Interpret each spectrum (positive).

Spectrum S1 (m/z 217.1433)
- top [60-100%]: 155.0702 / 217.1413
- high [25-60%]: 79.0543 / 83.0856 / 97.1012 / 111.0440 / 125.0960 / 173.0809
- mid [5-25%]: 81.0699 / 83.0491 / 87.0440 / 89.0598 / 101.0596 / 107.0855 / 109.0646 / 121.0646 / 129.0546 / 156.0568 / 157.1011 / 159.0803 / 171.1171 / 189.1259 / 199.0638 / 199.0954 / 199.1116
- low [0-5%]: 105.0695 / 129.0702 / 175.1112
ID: Tentative formulas, best first: C11H21O4+ (score 0.61, explains 79%). The first would be C11H20O4 as [M+H]+. If C11H21O4+: main product ions: 173.0809 C8H13O4+, 155.0702 C8H11O3+, 129.0702 C10H9+, 129.0546 C6H9O3+, 125.0960 C8H13O+, 121.0646 C8H9O+, 111.0440 C6H7O2+, 109.0646 C7H9O+, 107.0855 C8H11+, 105.0695 C8H9+, 101.0596 C5H9O2+, 97.1012 C7H13+, 89.0598 C4H9O2+, 87.0440 C4H7O2+, 83.0856 C6H11+, 83.0491 C5H7O+, 81.0699 C6H9+, 79.0543 C6H7+. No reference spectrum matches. Observed at 161 s.

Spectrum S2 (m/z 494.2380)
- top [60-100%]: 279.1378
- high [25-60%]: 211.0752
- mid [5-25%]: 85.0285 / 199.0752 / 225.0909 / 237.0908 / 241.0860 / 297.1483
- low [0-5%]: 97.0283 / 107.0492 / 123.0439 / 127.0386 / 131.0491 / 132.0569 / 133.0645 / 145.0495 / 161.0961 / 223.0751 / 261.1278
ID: Ion C25H36NO9+, likely [M+NH4]+ of C25H32O9; structure open. Observed at 164 s.
Assigned peaks: 85.0285 C4H5O2+ | 97.0283 C5H5O2+ | 107.0492 C7H7O+ | 131.0491 C9H7O+ | 199.0752 C13H11O2+ | 211.0752 C14H11O2+ | 225.0909 C15H13O2+ | 237.0908 C16H13O2+ | 241.0860 C15H13O3+ | 297.1483 C19H21O3+

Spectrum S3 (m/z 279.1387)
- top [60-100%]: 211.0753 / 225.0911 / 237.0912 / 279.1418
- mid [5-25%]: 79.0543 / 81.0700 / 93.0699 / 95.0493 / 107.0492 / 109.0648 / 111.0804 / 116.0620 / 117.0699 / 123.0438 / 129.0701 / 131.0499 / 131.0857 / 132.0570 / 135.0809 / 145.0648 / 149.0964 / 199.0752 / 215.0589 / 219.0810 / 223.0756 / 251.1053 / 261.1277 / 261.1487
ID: Precursor loses C3H6 to 237.0912, C4H8 to 223.0756, C5H8 to 211.0753. Tentative formulas, best first: C19H19O2+ (score 0.76, explains 92%). If C19H19O2+: fragment formulas: 261.1277 C19H17O+, 237.0912 C16H13O2+, 225.0911 C15H13O2+, 223.0756 C15H11O2+, 219.0810 C16H11O+, 211.0753 C14H11O2+, 199.0752 C13H11O2+, 149.0964 C10H13O+, 145.0648 C10H9O+, 135.0809 C9H11O+, 131.0857 C10H11+, 131.0499 C9H7O+, 129.0701 C10H9+, 123.0438 C7H7O2+, 117.0699 C9H9+, 111.0804 C7H11O+, 109.0648 C7H9O+, 107.0492 C7H7O+, 95.0493 C6H7O+, 93.0699 C7H9+, 81.0700 C6H9+, 79.0543 C6H7+. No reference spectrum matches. Observed at 165 s.

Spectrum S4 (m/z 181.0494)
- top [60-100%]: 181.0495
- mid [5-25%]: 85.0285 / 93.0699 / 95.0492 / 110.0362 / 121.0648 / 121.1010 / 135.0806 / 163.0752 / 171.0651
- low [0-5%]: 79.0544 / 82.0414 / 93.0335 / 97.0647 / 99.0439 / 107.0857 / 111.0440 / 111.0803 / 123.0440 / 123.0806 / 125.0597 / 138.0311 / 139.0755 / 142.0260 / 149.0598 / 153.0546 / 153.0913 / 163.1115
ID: The ion is C9H9O4+. Observed at 165 s.
Assigned peaks: 79.0544 C6H7+ | 85.0285 C4H5O2+ | 93.0335 C6H5O+ | 93.0699 C7H9+ | 95.0492 C6H7O+ | 97.0647 C6H9O+ | 99.0439 C5H7O2+ | 110.0362 C6H6O2+• | 111.0440 C6H7O2+ | 123.0440 C7H7O2+ | 125.0597 C7H9O2+ | 138.0311 C7H6O3+• | 142.0260 C6H6O4+• | 153.0546 C8H9O3+ | 181.0495 C9H9O4+ (precursor)

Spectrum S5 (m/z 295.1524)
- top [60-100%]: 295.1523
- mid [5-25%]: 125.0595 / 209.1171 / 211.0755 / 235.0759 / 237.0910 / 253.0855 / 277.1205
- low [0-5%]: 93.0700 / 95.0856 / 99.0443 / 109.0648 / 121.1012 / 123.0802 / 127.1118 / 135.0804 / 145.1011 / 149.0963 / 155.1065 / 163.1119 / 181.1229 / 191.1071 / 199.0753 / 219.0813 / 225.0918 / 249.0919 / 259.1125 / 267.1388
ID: Ion formula probably C14H24NaO5+. This ion alone may not settle the call. Observed at 168 s.
Assigned peaks: 93.0700 C7H9+ | 95.0856 C7H11+ | 99.0443 C5H7O2+ | 109.0648 C7H9O+ | 121.1012 C9H13+ | 123.0802 C8H11O+ | 125.0595 C7H9O2+ | 127.1118 C8H15O+ | 135.0804 C9H11O+ | 145.1011 C11H13+ | 149.0963 C10H13O+ | 155.1065 C9H15O2+ | 163.1119 C11H15O+ | 181.1229 C11H17O2+ | 191.1071 C12H15O2+ | 209.1171 C12H17O3+ | 295.1523 C14H24NaO5+ (precursor)

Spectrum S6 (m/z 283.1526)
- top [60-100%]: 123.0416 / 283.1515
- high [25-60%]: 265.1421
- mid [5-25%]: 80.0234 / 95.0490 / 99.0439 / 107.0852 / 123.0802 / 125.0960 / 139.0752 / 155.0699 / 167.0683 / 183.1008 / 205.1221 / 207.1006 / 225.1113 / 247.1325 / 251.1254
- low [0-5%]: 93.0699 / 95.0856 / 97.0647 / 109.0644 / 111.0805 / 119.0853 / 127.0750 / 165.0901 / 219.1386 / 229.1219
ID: Precursor loses H2O to 265.1421, CH4O to 251.1254. Small ions: 155.0699 C8H11O3+, 127.0750 C7H11O2+, 125.0960 C8H13O+, 123.0802 C8H11O+, 119.0853 C9H11+, 111.0805 C7H11O+, 109.0644 C7H9O+, 107.0852 C8H11+, 99.0439 C5H7O2+, 97.0647 C6H9O+, 95.0856 C7H11+, 95.0490 C6H7O+, 93.0699 C7H9+. No formula scored well. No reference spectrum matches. Observed at 168 s.

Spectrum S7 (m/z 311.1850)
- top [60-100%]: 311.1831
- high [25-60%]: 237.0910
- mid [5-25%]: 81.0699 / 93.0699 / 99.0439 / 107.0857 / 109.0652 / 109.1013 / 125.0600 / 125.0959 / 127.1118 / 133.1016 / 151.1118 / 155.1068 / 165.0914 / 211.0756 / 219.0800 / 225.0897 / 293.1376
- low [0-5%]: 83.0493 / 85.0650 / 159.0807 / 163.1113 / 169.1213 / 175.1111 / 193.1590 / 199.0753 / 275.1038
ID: Small ions: 165.0914 C10H13O2+, 155.1068 C9H15O2+, 151.1118 C10H15O+, 133.1016 C10H13+, 127.1118 C8H15O+, 125.0959 C8H13O+, 125.0600 C7H9O2+, 109.1013 C8H13+, 109.0652 C7H9O+, 107.0857 C8H11+, 99.0439 C5H7O2+, 93.0699 C7H9+, 85.0650 C5H9O+, 83.0493 C5H7O+, 81.0699 C6H9+. No formula scored well. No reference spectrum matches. Observed at 170 s.

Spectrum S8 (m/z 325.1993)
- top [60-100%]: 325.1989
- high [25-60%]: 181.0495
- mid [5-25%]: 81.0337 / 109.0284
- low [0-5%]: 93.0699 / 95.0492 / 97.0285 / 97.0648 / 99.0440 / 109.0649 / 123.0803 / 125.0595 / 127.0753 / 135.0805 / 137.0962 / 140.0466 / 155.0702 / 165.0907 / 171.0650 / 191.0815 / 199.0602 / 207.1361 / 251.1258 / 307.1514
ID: Small ions: 109.0284 C6H5O2+, 99.0440 C5H7O2+, 81.0337 C5H5O+. No formula scored well. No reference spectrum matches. Observed at 172 s.

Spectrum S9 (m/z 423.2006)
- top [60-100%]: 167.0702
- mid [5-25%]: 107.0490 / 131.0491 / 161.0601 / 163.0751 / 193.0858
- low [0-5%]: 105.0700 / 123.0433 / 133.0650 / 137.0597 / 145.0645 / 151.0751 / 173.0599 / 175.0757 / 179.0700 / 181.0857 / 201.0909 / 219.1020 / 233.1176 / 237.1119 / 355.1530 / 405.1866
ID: Tentatively 5,5'-Dimethoxysecoisolariciresinol, COc1cc(CC(CO)C(CO)Cc2cc(OC)c(O)c(OC)c2)cc(OC)c1O (C22H30O8, [M+H]+). Observed at 180 s.
Ranked candidates for C22H30O8 [M+H]+: 5,5'-Dimethoxysecoisolariciresinol, COc1cc(CC(CO)C(CO)Cc2cc(OC)c(O)c(OC)c2)cc(OC)c1O: 0.56 | COc1cc(CC(O)C(O)CC(O)CCc2cc(OC)c(O)c(OC)c2)ccc1O: 0.04 | not listed: 0.40
Assigned peaks: 107.0490 C7H7O+ | 131.0491 C9H7O+ | 133.0650 C9H9O+ | 161.0601 C10H9O2+ | 163.0751 C10H11O2+ | 167.0702 C9H11O3+ | 181.0857 C10H13O3+ | 193.0858 C11H13O3+

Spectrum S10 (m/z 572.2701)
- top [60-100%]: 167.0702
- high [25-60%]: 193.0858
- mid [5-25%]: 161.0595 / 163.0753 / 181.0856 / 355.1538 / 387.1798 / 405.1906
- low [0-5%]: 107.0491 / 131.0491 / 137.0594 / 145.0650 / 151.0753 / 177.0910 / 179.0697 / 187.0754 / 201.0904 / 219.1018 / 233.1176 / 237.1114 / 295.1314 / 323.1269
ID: [M+NH4]+ of C27H38O12; a weak lead is Ssioriside, COc1cc(CC(CO)C(COC2OCC(O)C(O)C2O)Cc2cc(OC)c(O)c(OC)c2)cc(OC)c1O or something close to it. Observed at 181 s.
Ranked candidates for C27H38O12 [M+NH4]+: Ssioriside, COc1cc(CC(CO)C(COC2OCC(O)C(O)C2O)Cc2cc(OC)c(O)c(OC)c2)cc(OC)c1O: 0.69 | not listed: 0.31
Assigned peaks: 131.0491 C9H7O+ | 151.0753 C9H11O2+ | 161.0595 C10H9O2+ | 163.0753 C10H11O2+ | 167.0702 C9H11O3+ | 181.0856 C10H13O3+ | 193.0858 C11H13O3+ | 233.1176 C14H17O3+ | 405.1906 C22H29O7+

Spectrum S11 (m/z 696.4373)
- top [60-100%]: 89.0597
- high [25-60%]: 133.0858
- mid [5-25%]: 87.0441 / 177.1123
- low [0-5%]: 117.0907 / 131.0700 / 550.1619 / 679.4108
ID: Likely HO-PEG15-OH, OCCOCCOCCOCCOCCOCCOCCOCCOCCOCCOCCOCCOCCOCCOCCO (C30H62O16, [M+NH4]+). Observed at 183 s.
Ranked candidates for C30H62O16 [M+NH4]+: HO-PEG15-OH, OCCOCCOCCOCCOCCOCCOCCOCCOCCOCCOCCOCCOCCOCCOCCO: 0.89 | not listed: 0.11
Assigned peaks: 87.0441 C4H7O2+ | 89.0597 C4H9O2+ | 131.0700 C6H11O3+ | 133.0858 C6H13O3+ | 177.1123 C8H17O4+

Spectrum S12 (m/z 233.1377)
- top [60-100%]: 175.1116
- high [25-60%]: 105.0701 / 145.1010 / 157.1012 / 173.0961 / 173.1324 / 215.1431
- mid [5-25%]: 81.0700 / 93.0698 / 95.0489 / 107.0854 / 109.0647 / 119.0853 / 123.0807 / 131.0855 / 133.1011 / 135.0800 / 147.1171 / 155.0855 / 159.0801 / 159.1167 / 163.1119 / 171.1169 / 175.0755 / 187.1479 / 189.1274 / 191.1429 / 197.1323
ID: The ion is C11H21O5+. This ion alone may not settle the call. Observed at 184 s.

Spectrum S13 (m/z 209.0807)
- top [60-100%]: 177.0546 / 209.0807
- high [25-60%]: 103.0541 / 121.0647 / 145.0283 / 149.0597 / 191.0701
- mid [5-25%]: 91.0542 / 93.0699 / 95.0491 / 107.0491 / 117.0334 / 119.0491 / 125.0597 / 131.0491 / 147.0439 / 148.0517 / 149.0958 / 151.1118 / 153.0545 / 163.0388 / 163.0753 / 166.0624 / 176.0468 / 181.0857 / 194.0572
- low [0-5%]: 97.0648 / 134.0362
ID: Tentatively Sinapaldehyde, COc1cc(C=CC=O)cc(OC)c1O (C11H12O4, [M+H]+). Observed at 184 s.
Ranked candidates for C11H12O4 [M+H]+: Sinapaldehyde, COc1cc(C=CC=O)cc(OC)c1O: 0.64 | 6,8-dimethoxy-2H-chromen-7-ol, COc1cc2c(c(OC)c1O)OCC=C2: 0.05 | C=CCC1=CC(=O)C(OC)=C(OC)C1=O (in silico): 0.03 | not listed: 0.28
Assigned peaks: 91.0542 C7H7+ | 93.0699 C7H9+ | 95.0491 C6H7O+ | 97.0648 C6H9O+ | 103.0541 C8H7+ | 107.0491 C7H7O+ | 117.0334 C8H5O+ | 119.0491 C8H7O+ | 121.0647 C8H9O+ | 125.0597 C7H9O2+ | 131.0491 C9H7O+ | 145.0283 C9H5O2+ | 147.0439 C9H7O2+ | 149.0597 C9H9O2+ | 153.0545 C8H9O3+ | 163.0388 C9H7O3+ | 163.0753 C10H11O2+ | 177.0546 C10H9O3+ | 181.0857 C10H13O3+ | 191.0701 C11H11O3+ | 209.0807 C11H13O4+ (precursor)

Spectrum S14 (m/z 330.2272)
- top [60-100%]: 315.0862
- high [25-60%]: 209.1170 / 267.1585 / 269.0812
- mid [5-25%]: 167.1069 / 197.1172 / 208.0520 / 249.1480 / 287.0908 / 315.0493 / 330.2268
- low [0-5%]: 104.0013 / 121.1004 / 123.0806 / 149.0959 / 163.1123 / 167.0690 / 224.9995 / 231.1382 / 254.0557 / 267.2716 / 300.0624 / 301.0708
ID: The ion is C17H32NO5+. This scan alone may not settle the call. Much of the strong signal is not assigned to this ion. Observed at 186 s.

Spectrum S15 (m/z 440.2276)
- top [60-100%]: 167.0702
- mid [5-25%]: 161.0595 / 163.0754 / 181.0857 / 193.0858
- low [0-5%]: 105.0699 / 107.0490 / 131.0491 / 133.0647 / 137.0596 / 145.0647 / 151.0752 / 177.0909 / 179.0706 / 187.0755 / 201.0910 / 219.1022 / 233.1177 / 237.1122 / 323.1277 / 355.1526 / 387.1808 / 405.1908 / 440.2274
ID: Tentatively 5,5'-Dimethoxysecoisolariciresinol, COc1cc(CC(CO)C(CO)Cc2cc(OC)c(O)c(OC)c2)cc(OC)c1O (C22H30O8, [M+NH4]+). Observed at 187 s.
Ranked candidates for C22H30O8 [M+NH4]+: 5,5'-Dimethoxysecoisolariciresinol, COc1cc(CC(CO)C(CO)Cc2cc(OC)c(O)c(OC)c2)cc(OC)c1O: 0.54 | not listed: 0.46
Assigned peaks: 107.0490 C7H7O+ | 131.0491 C9H7O+ | 161.0595 C10H9O2+ | 163.0754 C10H11O2+ | 167.0702 C9H11O3+ | 181.0857 C10H13O3+ | 193.0858 C11H13O3+ | 355.1526 C21H23O5+ | 405.1908 C22H29O7+ | 440.2274 C22H34NO8+ (precursor)

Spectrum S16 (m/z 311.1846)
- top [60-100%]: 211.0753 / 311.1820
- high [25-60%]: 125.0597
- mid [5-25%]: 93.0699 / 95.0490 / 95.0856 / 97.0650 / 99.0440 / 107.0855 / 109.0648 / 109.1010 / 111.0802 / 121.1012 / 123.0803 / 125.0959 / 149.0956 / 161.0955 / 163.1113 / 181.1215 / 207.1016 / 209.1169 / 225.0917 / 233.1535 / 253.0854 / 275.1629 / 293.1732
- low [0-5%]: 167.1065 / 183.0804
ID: Likely calcium adduct ion: CaC11H31N2O5+. Observed at 192 s.

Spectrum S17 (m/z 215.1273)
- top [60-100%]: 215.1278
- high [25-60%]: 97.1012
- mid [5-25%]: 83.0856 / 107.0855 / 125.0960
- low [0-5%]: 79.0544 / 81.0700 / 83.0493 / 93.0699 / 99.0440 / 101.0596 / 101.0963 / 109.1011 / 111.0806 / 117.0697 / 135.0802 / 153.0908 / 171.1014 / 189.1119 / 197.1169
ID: Tentatively Ethylene azelate, O=C1CCCCCCCC(=O)OCCO1 (C11H18O4, [M+H]+). Observed at 192 s.
Ranked candidates: Ethylene azelate, O=C1CCCCCCCC(=O)OCCO1 as [M+H]+: 0.52 | 9-(2-hydroxyethoxy)-9-oxononanoic acid, O=C(O)CCCCCCCC(=O)OCCO as [M+H-H2O]+ (in silico): 0.05 | not listed: 0.43
Assigned peaks: 79.0544 C6H7+ | 81.0700 C6H9+ | 83.0493 C5H7O+ | 83.0856 C6H11+ | 93.0699 C7H9+ | 97.1012 C7H13+ | 107.0855 C8H11+ | 109.1011 C8H13+ | 125.0960 C8H13O+ | 135.0802 C9H11O+ | 153.0908 C9H13O2+ | 189.1119 C9H17O4+ | 197.1169 C11H17O3+ | 215.1278 C11H19O4+ (precursor)

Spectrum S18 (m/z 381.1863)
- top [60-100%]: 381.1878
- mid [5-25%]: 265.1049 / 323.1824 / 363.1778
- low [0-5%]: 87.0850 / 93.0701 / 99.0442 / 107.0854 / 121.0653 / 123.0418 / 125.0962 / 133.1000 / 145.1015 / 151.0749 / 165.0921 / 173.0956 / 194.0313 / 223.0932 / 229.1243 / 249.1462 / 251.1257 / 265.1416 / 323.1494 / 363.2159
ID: Ion formula probably C18H30NaO7+. Observed at 192 s.
Assigned peaks: 93.0701 C7H9+ | 99.0442 C5H7O2+ | 107.0854 C8H11+ | 121.0653 C8H9O+ | 123.0418 C5H8NaO2+ | 125.0962 C8H13O+ | 145.1015 C11H13+ | 151.0749 C9H11O2+ | 173.0956 C12H13O+ | 223.0932 C10H16NaO4+ | 249.1462 C13H22NaO3+ | 251.1257 C12H20NaO4+ | 265.1049 C12H18NaO5+ | 265.1416 C13H22NaO4+ | 323.1824 C16H28NaO5+ | 363.1778 C18H28NaO6+ | 381.1878 C18H30NaO7+ (precursor)

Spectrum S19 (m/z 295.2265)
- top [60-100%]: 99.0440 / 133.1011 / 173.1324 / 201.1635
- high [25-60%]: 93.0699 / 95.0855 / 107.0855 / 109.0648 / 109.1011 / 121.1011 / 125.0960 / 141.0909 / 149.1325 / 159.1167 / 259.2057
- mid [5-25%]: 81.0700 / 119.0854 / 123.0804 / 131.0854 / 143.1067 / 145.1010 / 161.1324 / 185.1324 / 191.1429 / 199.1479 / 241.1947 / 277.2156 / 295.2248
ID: Ion C18H31O3+, likely [M+H]+ of C18H30O3; structure open. Observed at 194 s.
Assigned peaks: 81.0700 C6H9+ | 93.0699 C7H9+ | 95.0855 C7H11+ | 99.0440 C5H7O2+ | 107.0855 C8H11+ | 109.0648 C7H9O+ | 109.1011 C8H13+ | 119.0854 C9H11+ | 121.1011 C9H13+ | 123.0804 C8H11O+ | 125.0960 C8H13O+ | 131.0854 C10H11+ | 133.1011 C10H13+ | 141.0909 C8H13O2+ | 143.1067 C8H15O2+ | 145.1010 C11H13+ | 149.1325 C11H17+ | 159.1167 C12H15+ | 161.1324 C12H17+ | 191.1429 C13H19O+ | 199.1479 C15H19+ | 201.1635 C15H21+ | 241.1947 C18H25+ | 259.2057 C18H27O+ | 277.2156 C18H29O2+ | 295.2248 C18H31O3+ (precursor)

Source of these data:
Species named by the depositors: Homo sapiens
Acquired on: Q Exactive
Sample: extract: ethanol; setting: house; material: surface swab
Title: Homechem LCMS data
